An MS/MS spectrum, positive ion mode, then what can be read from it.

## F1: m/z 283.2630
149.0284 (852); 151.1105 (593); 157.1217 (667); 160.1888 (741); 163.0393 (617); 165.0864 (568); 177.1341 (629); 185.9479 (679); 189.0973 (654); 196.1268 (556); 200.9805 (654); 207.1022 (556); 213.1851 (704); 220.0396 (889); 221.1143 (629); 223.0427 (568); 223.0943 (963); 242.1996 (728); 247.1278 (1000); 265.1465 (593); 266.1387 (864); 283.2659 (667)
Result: Best ion formula, uncertain: C18H35O2+. Some main peaks are unassigned, so the spectrum may be mixed. tR 1.3 min.

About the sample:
Organism or sample type: Homo sapiens
Mass spectrometer: maXis
Study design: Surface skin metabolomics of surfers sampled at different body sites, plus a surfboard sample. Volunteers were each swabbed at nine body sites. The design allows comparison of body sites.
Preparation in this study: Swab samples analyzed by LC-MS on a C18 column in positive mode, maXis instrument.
Method: C18 column, positive mode, maXis
Material: skin swab, navel
Dataset: Surferbiome London
